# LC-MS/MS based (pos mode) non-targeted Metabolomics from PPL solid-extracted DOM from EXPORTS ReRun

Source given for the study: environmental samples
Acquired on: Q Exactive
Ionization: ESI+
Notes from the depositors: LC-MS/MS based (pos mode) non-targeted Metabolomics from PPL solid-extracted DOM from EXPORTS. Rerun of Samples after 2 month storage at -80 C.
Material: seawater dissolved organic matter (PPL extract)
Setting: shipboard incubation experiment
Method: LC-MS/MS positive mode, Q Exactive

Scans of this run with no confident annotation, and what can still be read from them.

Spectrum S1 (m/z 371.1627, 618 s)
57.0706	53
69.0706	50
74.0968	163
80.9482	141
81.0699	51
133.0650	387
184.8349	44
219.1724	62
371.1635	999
Low-mass fragments fit 81.0699 C6H9+, 74.0968 C4H12N+. No formula scored well. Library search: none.

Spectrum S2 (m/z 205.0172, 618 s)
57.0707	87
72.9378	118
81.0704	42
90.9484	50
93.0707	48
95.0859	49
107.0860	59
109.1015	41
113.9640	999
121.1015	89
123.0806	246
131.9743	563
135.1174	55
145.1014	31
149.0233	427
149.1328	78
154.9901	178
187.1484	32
Reads as inorganic or metal-containing ion. Estimated probability 0.80.

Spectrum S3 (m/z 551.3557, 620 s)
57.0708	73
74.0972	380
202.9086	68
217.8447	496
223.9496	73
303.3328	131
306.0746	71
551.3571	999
Tentative composition C29H52NaO8+. Another ion of the same compound would help confirm this.

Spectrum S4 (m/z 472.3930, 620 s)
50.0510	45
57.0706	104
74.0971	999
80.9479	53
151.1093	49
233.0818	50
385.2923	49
Low-mass fragments fit 74.0971 C4H12N+. Formula candidates: C34H50N+ 0.31. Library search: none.

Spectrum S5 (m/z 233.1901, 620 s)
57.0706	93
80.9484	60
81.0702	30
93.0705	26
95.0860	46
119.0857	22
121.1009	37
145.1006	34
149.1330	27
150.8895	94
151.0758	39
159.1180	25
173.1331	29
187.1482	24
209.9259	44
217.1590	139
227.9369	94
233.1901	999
Tentative composition C16H25O+. Estimated probability 0.81.
Peak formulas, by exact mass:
57.0706 = C4H9+
81.0702 = C6H9+
93.0705 = C7H9+
95.0860 = C7H11+
119.0857 = C9H11+
121.1009 = C9H13+
145.1006 = C11H13+ loss of C5H12O
149.1330 = C11H17+ loss of C5H8O
159.1180 = C12H15+ loss of C4H10O
173.1331 = C13H17+ loss of C3H8O
187.1482 = C14H19+ loss of C2H6O
217.1590 = C15H21O+ loss of CH4
233.1901 = precursor

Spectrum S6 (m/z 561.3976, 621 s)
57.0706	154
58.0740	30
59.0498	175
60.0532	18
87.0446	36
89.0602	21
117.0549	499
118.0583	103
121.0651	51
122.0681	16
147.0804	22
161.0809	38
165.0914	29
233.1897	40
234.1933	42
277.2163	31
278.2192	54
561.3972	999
[M+Na]+ of C28H58O9; a weak lead is Octaethylene glycol monododecyl ether, CCCCCCCCCCCCOCCOCCOCCOCCOCCOCCOCCOCCO or something close to it. Likely class: Organooxygen compounds. Another ion of the same compound would help confirm this. Estimated probability 0.66.
Peak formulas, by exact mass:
57.0706 = C4H9+
59.0498 = C3H7O+
87.0446 = C4H7O2+
89.0602 = C4H9O2+
117.0549 = C5H9O3+
121.0651 = C8H9O+
147.0804 = C10H11O+
161.0809 = C7H13O4+
165.0914 = C10H13O2+
233.1897 = C16H25O+
277.2163 = C18H29O2+
561.3972 = precursor

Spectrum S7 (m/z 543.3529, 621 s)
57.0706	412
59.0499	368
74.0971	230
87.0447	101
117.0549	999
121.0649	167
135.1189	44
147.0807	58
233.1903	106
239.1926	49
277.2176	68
[M+H]+ of C29H50O9; a weak lead is CCCCCCCCc1ccc(OCCOCCOCCOCCOCCOCCOCC(=O)OC)cc1 or something close to it. Likely class: Phenol ethers. Estimated probability 0.52.
Peak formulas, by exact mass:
57.0706 = C4H9+
59.0499 = C3H7O+
87.0447 = C4H7O2+
117.0549 = C5H9O3+
121.0649 = C8H9O+
147.0807 = C10H11O+
233.1903 = C16H25O+
277.2176 = C18H29O2+
Possible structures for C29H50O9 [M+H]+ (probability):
18% CCCCCCCCc1ccc(OCCOCCOCCOCCOCCOCCOCC(=O)OC)cc1
82% something else

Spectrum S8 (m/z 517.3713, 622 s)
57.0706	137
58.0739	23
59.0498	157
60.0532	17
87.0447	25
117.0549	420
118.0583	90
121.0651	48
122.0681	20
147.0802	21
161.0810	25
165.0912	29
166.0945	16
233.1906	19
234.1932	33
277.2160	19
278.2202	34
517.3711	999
[M+Na]+ of C26H54O8; a weak lead is Dodecylheptaglycol, CCCCCCCCCCCCOCCOCCOCCOCCOCCOCCOCCO or something close to it. Likely class: Organooxygen compounds. Another ion of the same compound would help confirm this. Estimated probability 0.53.
Peak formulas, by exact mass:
57.0706 = C4H9+
59.0498 = C3H7O+
87.0447 = C4H7O2+
117.0549 = C5H9O3+
121.0651 = C8H9O+
147.0802 = C10H11O+
161.0810 = C7H13O4+
165.0912 = C10H13O2+
233.1906 = C16H25O+
277.2160 = C18H29O2+
517.3711 = precursor

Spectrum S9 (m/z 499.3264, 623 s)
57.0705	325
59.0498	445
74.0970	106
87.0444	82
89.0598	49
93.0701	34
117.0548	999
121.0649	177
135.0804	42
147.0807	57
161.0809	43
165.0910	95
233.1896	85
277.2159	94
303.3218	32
[M+H]+ of C27H46O8; a weak lead is CCCCCCCCc1ccc(OCCOCCOCCOCCOCCOCC(=O)OC)cc1 or something close to it. Estimated probability 0.52.
Peak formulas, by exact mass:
57.0705 = C4H9+
59.0498 = C3H7O+
87.0444 = C4H7O2+
117.0548 = C5H9O3+
121.0649 = C8H9O+
135.0804 = C9H11O+
147.0807 = C10H11O+
161.0809 = C7H13O4+
165.0910 = C10H13O2+
Possible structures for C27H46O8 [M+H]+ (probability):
29% CCCCCCCCc1ccc(OCCOCCOCCOCCOCCOCC(=O)OC)cc1
4% COC(=O)COCCOCCOCCOCCOCCOc1ccc(C(C)(C)CC(C)(C)C)cc1 (in silico)
67% something else

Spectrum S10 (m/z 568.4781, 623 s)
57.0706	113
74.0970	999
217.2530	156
Tentative composition C30H66NO8+. Likely class: Organooxygen compounds. This scan alone may not settle the call. Estimated probability 0.89.
Peak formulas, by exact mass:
57.0706 = C4H9+

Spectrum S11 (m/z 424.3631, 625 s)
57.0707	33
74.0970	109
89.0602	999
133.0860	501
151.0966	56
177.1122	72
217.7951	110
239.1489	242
Likely Laureth-5, CCCCCCCCCCCCOCCOCCOCCOCCOCCO or a close isomer (C22H46O6, [M+NH4]+). Likely class: Organooxygen compounds. Estimated probability 0.76.
Peak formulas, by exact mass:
151.0966 = C6H15O4+
239.1489 = C10H23O6+
Possible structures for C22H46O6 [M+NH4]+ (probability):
48% Laureth-5, CCCCCCCCCCCCOCCOCCOCCOCCOCCO
17% CCCCCCCCCCC(C)OCCOCCOCCOCCOCCO
9% CCCCCCCCCC(CC)OCCOCCOCCOCCOCCO
4% CCCCCCCC(CCCC)OCCOCCOCCOCCOCCO
22% something else

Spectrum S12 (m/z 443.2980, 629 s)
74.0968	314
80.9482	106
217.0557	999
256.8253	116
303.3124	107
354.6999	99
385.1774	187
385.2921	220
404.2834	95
Tentative composition C22H44NaO7+. Another ion of the same compound would help confirm this.

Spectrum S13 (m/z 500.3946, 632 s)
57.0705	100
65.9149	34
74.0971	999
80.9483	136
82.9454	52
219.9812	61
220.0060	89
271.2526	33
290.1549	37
Low-mass fragments fit 74.0971 C4H12N+. Formula candidates: C28H54NO6+ 0.23. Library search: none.

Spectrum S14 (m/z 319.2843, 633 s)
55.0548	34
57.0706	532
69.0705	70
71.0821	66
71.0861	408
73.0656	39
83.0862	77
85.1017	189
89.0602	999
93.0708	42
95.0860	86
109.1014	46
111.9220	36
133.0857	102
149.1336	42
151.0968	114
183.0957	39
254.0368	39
Likely Triethylene Glycol Monododecyl Ether, CCCCCCCCCCCCOCCOCCOCCO or a close isomer (C18H38O4, [M+H]+). Likely class: Organooxygen compounds. Estimated probability 0.74.
Peak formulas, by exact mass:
57.0706 = C4H9+
69.0705 = C5H9+
71.0861 = C5H11+
83.0862 = C6H11+
85.1017 = C6H13+
93.0708 = C7H9+
95.0860 = C7H11+
109.1014 = C8H13+
149.1336 = C11H17+
151.0968 = C6H15O4+
Possible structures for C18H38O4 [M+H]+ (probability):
74% Triethylene Glycol Monododecyl Ether, CCCCCCCCCCCCOCCOCCOCCO
26% something else

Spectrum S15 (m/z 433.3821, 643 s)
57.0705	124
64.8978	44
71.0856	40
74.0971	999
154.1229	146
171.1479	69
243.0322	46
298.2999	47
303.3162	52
Low-mass fragments fit 154.1229 C9H16NO+, 74.0971 C4H12N+, 57.0705 C4H9+. No formula scored well. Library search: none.

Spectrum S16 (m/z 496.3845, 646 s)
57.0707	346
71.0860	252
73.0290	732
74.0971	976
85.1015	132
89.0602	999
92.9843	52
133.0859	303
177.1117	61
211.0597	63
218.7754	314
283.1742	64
Composition C25H54NO8+; not identified further. Likely class: Carboxylic acids and derivatives. This scan alone may not settle the call. Estimated probability 0.93.
Peak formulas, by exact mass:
57.0707 = C4H9+
71.0860 = C5H11+
73.0290 = C3H5O2+
85.1015 = C6H13+
89.0602 = C4H9O2+
133.0859 = C6H13O3+
177.1117 = C8H17O4+

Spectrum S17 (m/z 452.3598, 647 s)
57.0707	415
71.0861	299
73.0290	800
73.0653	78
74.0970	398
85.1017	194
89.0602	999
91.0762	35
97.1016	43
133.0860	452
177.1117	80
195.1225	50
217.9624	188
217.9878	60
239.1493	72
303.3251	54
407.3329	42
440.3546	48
Tentative composition C23H50NO7+. Estimated probability 0.53.
Peak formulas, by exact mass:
57.0707 = C4H9+
71.0861 = C5H11+
73.0290 = C3H5O2+
73.0653 = C4H9O+
85.1017 = C6H13+
89.0602 = C4H9O2+
97.1016 = C7H13+
133.0860 = C6H13O3+
177.1117 = C8H17O4+
195.1225 = C8H19O5+
239.1493 = C10H23O6+

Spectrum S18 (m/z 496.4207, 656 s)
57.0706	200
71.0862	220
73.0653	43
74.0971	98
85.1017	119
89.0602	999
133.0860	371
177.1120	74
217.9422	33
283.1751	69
[M+NH4]+ of C26H54O7; a weak lead is 3,6,9,12,15,18-Hexaoxadotriacontan-1-ol, CCCCCCCCCCCCCCOCCOCCOCCOCCOCCOCCO or something close to it. Likely class: Organooxygen compounds. Estimated probability 0.58.
Peak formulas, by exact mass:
57.0706 = C4H9+
71.0862 = C5H11+
73.0653 = C4H9O+
85.1017 = C6H13+
283.1751 = C12H27O7+
Possible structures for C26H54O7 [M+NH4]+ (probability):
58% 3,6,9,12,15,18-Hexaoxadotriacontan-1-ol, CCCCCCCCCCCCCCOCCOCCOCCOCCOCCOCCO
42% something else

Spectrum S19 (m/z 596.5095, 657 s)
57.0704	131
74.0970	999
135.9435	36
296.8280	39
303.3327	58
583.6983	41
Low-mass fragments fit 74.0970 C4H12N+, 57.0704 C4H9+. No formula scored well. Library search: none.

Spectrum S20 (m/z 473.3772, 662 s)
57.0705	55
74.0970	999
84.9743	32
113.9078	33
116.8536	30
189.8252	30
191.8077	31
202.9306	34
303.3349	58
Low-mass fragments fit 74.0970 C4H12N+. Formula candidates: C26H53N2O3S+ 0.17. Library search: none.

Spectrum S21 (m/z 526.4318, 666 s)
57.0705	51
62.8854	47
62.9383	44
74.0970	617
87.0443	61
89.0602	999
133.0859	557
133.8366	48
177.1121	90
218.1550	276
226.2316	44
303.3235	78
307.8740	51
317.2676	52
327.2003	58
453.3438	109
Tentative composition C27H60NO8+. Estimated probability 0.62.
Peak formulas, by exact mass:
57.0705 = C4H9+
87.0443 = C4H7O2+
218.1550 = C14H20NO+
453.3438 = C23H49O8+ loss of C4H11N

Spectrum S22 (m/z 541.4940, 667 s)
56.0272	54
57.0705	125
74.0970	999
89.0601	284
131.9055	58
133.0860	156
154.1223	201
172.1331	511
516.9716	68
Low-mass fragments fit 133.0860 C6H13O3+, 89.0601 C4H9O2+, 74.0970 C4H12N+, 57.0705 C4H9+. No formula scored well. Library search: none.

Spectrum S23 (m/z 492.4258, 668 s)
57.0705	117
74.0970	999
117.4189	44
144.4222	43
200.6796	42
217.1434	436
Tentative composition C27H58NO6+. Another ion of the same compound would help confirm this. Estimated probability 0.74.
Peak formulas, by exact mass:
57.0705 = C4H9+
74.0970 = C4H12N+
217.1434 = C11H21O4+

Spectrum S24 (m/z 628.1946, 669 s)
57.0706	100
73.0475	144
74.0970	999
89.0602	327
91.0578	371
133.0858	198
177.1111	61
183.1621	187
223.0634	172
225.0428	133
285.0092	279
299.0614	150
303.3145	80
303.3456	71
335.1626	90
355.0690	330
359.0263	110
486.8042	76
Reads as siloxane background ion. Estimated probability 0.95.

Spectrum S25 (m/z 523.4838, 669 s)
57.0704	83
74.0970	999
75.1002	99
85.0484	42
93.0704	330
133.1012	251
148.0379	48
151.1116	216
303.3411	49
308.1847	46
Formula candidates: C32H63N2O3+ 0.80. Top candidate: [M+H]+ of C32H62N2O3. Under C32H63N2O3+: peaks explained: 151.1116 C10H15O+, 133.1012 C10H13+, 93.0704 C7H9+, 74.0970 C4H12N+, 57.0704 C4H9+. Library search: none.
